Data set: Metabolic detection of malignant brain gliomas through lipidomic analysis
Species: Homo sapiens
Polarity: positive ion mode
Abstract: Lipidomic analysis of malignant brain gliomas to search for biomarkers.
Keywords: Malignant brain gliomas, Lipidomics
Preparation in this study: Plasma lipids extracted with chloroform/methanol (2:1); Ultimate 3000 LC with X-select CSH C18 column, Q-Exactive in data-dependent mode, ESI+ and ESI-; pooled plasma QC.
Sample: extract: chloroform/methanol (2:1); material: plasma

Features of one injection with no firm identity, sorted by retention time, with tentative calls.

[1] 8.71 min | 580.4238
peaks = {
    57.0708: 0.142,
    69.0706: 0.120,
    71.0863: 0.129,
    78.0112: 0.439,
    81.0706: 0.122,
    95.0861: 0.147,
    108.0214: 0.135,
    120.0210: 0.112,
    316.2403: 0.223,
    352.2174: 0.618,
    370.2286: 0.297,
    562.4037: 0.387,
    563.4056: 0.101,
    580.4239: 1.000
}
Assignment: Low-mass fragments fit 95.0861 C7H11+, 81.0706 C6H9+, 71.0863 C5H11+, 69.0706 C5H9+, 57.0708 C4H9+.

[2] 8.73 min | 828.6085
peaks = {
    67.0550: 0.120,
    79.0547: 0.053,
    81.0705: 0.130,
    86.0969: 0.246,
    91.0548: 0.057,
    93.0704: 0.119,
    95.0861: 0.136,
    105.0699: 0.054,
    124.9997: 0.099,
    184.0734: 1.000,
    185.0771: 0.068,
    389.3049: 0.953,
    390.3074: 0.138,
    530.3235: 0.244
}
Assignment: Tentative composition C46H87NO9P+. This ion alone may not settle the call. Confidence 0.52.
Peaks: 530.3235 C27H49NO7P+ | 389.3049 C25H41O3+ | 124.9997 C2H6O4P+ | 105.0699 C8H9+ | 95.0861 C7H11+ | 93.0704 C7H9+ | 91.0548 C7H7+ | 86.0969 C5H12N+ | 81.0705 C6H9+ | 79.0547 C6H7+ | 67.0550 C5H7+

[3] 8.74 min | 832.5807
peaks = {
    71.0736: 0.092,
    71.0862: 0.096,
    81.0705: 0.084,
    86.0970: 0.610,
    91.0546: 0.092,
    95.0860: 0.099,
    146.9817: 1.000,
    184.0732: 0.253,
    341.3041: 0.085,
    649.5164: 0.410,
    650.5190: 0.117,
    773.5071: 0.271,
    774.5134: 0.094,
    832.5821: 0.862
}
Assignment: Tentative composition C46H84NNaO8P+. Class: Glycerophospholipids. Confidence 0.85.
Peaks: 832.5821 C46H84NNaO8P+ precursor | 773.5071 C43H75NaO8P+ (loss of C3H9N) | 341.3041 C21H41O3+ | 146.9817 C2H5NaO4P+ | 95.0860 C7H11+ | 91.0546 C7H7+ | 86.0970 C5H12N+ | 81.0705 C6H9+ | 71.0862 C5H11+

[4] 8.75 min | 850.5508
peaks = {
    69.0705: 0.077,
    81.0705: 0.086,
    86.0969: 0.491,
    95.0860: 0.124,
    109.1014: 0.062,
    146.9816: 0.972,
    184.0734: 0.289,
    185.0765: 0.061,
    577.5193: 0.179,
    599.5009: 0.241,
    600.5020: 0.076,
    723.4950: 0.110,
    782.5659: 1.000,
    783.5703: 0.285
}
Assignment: Low-mass fragments fit 109.1014 C8H13+, 95.0860 C7H11+, 86.0969 C5H12N+, 81.0705 C6H9+, 69.0705 C5H9+.

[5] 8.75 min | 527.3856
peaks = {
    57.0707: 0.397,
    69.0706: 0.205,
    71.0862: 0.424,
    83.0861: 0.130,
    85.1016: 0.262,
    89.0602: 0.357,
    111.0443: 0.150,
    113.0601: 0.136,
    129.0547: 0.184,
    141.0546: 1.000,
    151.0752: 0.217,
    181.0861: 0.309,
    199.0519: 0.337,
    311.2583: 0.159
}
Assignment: Ranked ion formulas (unconfirmed): C29H55N2O4S+, score 0.17; C30H56O5P+, score 0.14. Low-mass fragments fit 89.0602 C4H9O2+, 85.1016 C6H13+, 83.0861 C6H11+, 71.0862 C5H11+, 69.0706 C5H9+, 57.0707 C4H9+.

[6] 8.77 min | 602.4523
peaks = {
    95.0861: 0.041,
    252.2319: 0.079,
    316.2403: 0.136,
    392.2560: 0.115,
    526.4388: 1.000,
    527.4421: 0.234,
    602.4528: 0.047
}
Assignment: Ranked ion formulas (unconfirmed): C35H60N3O5+, score 0.12.

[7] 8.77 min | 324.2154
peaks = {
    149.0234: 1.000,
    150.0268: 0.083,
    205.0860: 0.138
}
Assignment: Tentatively 2-O-(3-methylbutyl) 1-O-pentyl benzene-1,2-dicarboxylate, CCCCCOC(=O)c1ccccc1C(=O)OCCC(C)C or a related isomer (C18H26O4, [M+NH4]+). Class: Benzene and substituted derivatives. Confidence 0.51.
Peaks: 149.0234 C8H5O3+ (loss of C10H25NO)

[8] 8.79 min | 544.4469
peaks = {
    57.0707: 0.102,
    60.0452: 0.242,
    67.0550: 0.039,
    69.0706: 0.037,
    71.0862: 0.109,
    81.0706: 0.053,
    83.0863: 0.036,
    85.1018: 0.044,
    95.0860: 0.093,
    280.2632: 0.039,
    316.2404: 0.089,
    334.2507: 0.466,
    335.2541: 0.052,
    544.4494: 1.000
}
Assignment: Ranked ion formulas (unconfirmed): C33H58N3O3+, score 0.79. The first would be C33H57N3O3 as [M+H]+. Assuming C33H58N3O3+: fragment formulas: 334.2507 C19H32N3O2+, 316.2404 C19H30N3O+, 280.2632 C18H34NO+, 95.0860 C7H11+, 85.1018 C6H13+, 83.0863 C6H11+, 81.0706 C6H9+, 71.0862 C5H11+, 69.0706 C5H9+, 67.0550 C5H7+, 60.0452 C2H6NO+, 57.0707 C4H9+.

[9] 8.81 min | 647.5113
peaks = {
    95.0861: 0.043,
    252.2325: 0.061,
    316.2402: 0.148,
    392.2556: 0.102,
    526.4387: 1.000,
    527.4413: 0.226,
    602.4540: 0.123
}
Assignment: Ranked ion formulas (unconfirmed): C35H72N2O6P+, score 0.14. Neutral losses: C2H7N to 602.4540.

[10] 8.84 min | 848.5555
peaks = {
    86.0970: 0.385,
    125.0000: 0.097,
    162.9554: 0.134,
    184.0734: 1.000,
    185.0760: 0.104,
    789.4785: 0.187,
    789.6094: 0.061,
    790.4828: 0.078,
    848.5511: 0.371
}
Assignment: Likely the lipid PC 38:4 (C46H84NO8P, [M+K]+). This ion alone may not settle the call. Confidence 0.86.
Peaks: 848.5511 C46H84KNO8P+ precursor | 162.9554 C2H5KO4P+ | 86.0970 C5H12N+

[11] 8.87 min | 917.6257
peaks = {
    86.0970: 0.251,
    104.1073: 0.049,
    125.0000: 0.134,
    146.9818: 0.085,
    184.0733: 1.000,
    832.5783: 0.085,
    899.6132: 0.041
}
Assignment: Tentative composition C48H90N2O12P+. A better scan would help confirm this. Confidence 0.60.
Peaks: 899.6132 C48H88N2O11P+ (loss of H2O) | 125.0000 C2H6O4P+ | 104.1073 C5H14NO+ | 86.0970 C5H12N+

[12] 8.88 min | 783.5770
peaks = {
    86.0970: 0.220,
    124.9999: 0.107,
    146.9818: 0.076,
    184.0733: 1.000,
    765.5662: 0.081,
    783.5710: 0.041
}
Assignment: Tentatively the lipid SM 37:1;O2 (C42H85N2O6P, [M+K]+). This ion alone may not settle the call. Confidence 0.64.
Peaks: 783.5710 C42H85KN2O6P+ precursor | 765.5662 C42H83KN2O5P+ (loss of H2O) | 86.0970 C5H12N+

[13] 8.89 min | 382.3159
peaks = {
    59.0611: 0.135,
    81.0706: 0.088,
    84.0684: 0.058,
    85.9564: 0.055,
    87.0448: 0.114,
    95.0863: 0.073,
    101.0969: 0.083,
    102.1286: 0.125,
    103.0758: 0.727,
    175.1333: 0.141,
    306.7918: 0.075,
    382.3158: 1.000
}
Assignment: Low-mass fragments fit 102.1286 C6H16N+, 101.0969 C6H13O+, 95.0863 C7H11+, 87.0448 C4H7O2+, 81.0706 C6H9+, 59.0611 C2H7N2+.

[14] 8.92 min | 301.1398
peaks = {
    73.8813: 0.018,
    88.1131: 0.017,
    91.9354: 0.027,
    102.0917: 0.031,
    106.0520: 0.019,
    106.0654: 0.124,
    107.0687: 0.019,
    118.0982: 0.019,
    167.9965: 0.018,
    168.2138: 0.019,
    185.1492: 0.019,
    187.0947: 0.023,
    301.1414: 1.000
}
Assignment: Tentative composition C16H22NaO4+. May be an in-source fragment.

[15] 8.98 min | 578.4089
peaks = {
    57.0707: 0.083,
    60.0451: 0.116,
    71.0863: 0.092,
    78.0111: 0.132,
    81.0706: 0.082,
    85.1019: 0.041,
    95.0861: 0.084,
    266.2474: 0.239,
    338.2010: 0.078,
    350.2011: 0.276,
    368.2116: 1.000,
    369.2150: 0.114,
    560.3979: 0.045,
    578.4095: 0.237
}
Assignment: Ranked ion formulas (unconfirmed): C30H60NO7S+, score 0.10. Low-mass fragments fit 95.0861 C7H11+, 81.0706 C6H9+, 71.0863 C5H11+, 60.0451 C2H6NO+, 57.0707 C4H9+.

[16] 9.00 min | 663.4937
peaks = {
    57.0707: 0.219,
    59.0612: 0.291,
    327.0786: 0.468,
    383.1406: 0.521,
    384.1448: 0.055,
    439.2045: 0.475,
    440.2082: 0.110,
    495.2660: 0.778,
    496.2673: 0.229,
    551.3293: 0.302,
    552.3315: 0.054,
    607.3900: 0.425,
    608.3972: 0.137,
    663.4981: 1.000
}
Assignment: Ion formula C41H68NaO5+; adduct and structure open. This ion alone may not settle the call. Some main peaks are unassigned, so the spectrum may be mixed.

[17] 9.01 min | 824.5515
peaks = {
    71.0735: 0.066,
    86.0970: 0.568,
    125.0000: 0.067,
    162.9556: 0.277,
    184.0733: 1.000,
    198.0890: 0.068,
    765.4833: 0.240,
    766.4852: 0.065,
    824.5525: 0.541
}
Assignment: Neutral losses: C3H9N to 765.4833. Low-mass fragments fit 86.0970 C5H12N+.

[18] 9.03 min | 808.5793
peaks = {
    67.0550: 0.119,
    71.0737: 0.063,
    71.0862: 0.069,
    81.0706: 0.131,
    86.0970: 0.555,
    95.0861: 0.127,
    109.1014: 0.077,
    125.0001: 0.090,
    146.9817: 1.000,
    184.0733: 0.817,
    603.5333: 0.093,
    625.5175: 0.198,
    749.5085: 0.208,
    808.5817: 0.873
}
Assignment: Tentative composition C44H84NNaO8P+. Class: Glycerophospholipids. Confidence 0.77.
Peaks: 808.5817 C44H84NNaO8P+ precursor | 749.5085 C41H75NaO8P+ (loss of C3H9N) | 146.9817 C2H5NaO4P+ | 109.1014 C8H13+ | 95.0861 C7H11+ | 86.0970 C5H12N+ | 81.0706 C6H9+ | 71.0862 C5H11+ | 67.0550 C5H7+

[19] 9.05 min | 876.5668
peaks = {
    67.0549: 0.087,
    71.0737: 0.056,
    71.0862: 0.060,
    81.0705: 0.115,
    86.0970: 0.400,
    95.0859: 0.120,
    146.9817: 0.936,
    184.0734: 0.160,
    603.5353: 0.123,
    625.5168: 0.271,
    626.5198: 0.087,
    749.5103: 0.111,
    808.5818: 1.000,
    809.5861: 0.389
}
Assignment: Low-mass fragments fit 95.0859 C7H11+, 86.0970 C5H12N+, 81.0705 C6H9+, 71.0862 C5H11+, 67.0549 C5H7+.

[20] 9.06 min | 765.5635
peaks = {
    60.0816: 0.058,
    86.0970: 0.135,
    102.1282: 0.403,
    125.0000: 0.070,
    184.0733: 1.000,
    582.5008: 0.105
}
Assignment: Low-mass fragments fit 102.1282 C6H16N+, 86.0970 C5H12N+, 60.0816 C3H10N+.

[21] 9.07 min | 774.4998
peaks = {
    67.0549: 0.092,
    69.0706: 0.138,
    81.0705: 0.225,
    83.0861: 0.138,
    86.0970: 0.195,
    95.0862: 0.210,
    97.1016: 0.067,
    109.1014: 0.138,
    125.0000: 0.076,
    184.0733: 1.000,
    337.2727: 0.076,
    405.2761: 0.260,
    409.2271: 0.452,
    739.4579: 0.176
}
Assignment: Low-mass fragments fit 109.1014 C8H13+, 97.1016 C7H13+, 95.0862 C7H11+, 86.0970 C5H12N+, 83.0861 C6H11+, 81.0705 C6H9+, 69.0706 C5H9+, 67.0549 C5H7+.

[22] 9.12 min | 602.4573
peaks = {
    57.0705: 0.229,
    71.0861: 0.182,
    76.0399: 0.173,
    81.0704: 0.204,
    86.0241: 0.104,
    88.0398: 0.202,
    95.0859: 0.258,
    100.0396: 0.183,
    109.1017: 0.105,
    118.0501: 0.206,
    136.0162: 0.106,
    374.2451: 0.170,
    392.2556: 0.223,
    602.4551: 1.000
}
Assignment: Low-mass fragments fit 118.0501 C4H8NO3+, 109.1017 C8H13+, 100.0396 C4H6NO2+, 95.0859 C7H11+, 88.0398 C3H6NO2+, 86.0241 C3H4NO2+, 81.0704 C6H9+, 76.0399 C2H6NO2+, 71.0861 C5H11+, 57.0705 C4H9+.

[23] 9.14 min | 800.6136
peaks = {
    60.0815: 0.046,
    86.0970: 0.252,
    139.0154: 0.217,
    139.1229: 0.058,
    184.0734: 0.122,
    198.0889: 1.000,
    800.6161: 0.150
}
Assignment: Tentatively CCCCCCCCC=CCCCCCCCC(=O)OCC(COP(=O)(OC)OCC[N+](C)(C)C)OC(=O)CCCCCCCC=CCCCCCCCC or a related isomer (C45H87NO8P, [M]+). Class: Glycerophospholipids. Confidence 0.59.
Chance of each structure for C45H87NO8P [M]+: CCCCCCCCC=CCCCCCCCC(=O)OCC(COP(=O)(OC)OCC[N+](C)(C)C)OC(=O)CCCCCCCC=CCCCCCCCC, p=0.59 | other, p=0.41
Peaks: 800.6161 C45H87NO8P+ precursor | 198.0889 C6H17NO4P+ | 139.0154 C3H8O4P+ | 86.0970 C5H12N+ | 60.0815 C3H10N+

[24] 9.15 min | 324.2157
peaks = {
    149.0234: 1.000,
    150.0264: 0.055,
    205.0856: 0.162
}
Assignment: Tentatively 2-O-(3-methylbutyl) 1-O-pentyl benzene-1,2-dicarboxylate, CCCCCOC(=O)c1ccccc1C(=O)OCCC(C)C or a related isomer (C18H26O4, [M+NH4]+). Class: Benzene and substituted derivatives. Confidence 0.51.
Peaks: 149.0234 C8H5O3+ (loss of C10H25NO)

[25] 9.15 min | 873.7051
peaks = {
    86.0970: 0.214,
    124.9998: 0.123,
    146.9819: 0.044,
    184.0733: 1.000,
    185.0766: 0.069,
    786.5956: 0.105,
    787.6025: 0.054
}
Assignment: Ion C49H98N2O8P+, likely [M+NH4]+ of C49H94NO8P; structure open. Confidence 0.74.
Peaks: 787.6025 C43H84N2O8P+ (loss of C6H14) | 124.9998 C2H6O4P+ | 86.0970 C5H12N+

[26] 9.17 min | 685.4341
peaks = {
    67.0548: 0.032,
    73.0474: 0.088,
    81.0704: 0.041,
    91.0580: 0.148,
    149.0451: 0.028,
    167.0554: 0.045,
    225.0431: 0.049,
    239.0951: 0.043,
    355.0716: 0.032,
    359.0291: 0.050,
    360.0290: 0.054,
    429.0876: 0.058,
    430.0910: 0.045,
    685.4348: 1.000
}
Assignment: Reads as siloxane background ion. Confidence 0.95.

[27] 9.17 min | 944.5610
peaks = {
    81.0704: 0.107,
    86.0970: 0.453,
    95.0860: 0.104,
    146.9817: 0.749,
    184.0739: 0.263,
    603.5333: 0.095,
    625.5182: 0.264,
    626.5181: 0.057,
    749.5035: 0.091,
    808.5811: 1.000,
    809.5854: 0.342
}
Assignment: Low-mass fragments fit 95.0860 C7H11+, 86.0970 C5H12N+, 81.0704 C6H9+.

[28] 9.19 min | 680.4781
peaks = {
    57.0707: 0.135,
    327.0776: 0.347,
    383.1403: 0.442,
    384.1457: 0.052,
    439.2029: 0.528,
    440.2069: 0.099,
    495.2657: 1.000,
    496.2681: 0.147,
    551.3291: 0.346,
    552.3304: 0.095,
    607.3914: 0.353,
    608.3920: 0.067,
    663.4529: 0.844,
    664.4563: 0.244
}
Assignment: Likely Tris(2,4-di-tert-butylphenyl)phosphate, CC(C)(C)c1ccc(OP(=O)(Oc2ccc(C(C)(C)C)cc2C(C)(C)C)Oc2ccc(C(C)(C)C)cc2C(C)(C)C)c(C(C)(C)C)c1 (C42H63O4P, [M+NH4]+). Class: Organic phosphoric acids and derivatives. Confidence 0.86.
Chance of each structure for C42H63O4P [M+NH4]+: Tris(2,4-di-tert-butylphenyl)phosphate, CC(C)(C)c1ccc(OP(=O)(Oc2ccc(C(C)(C)C)cc2C(C)(C)C)Oc2ccc(C(C)(C)C)cc2C(C)(C)C)c(C(C)(C)C)c1, p=0.86 | other, p=0.14
Peaks: 663.4529 C42H64O4P+ (loss of NH3) | 607.3914 C38H56O4P+ (loss of C4H11N) | 551.3291 C34H48O4P+ (loss of C8H19N) | 495.2657 C30H40O4P+ (loss of C12H27N) | 439.2029 C26H32O4P+ | 383.1403 C22H24O4P+ | 327.0776 C18H16O4P+ | 57.0707 C4H9+

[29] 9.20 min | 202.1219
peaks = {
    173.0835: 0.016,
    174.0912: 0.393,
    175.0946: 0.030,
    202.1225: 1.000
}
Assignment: [M+H]+ of C13H15NO; best candidate, uncertain: 6-ethoxy-2,4-dimethylquinoline, CCOc1ccc2nc(C)cc(C)c2c1. Confidence 0.66.
Chance of each structure for C13H15NO [M+H]+: 6-ethoxy-2,4-dimethylquinoline, CCOc1ccc2nc(C)cc(C)c2c1, p=0.66 | other, p=0.34
Peaks: 202.1225 C13H16NO+ precursor | 174.0912 C11H12NO+ (loss of C2H4)
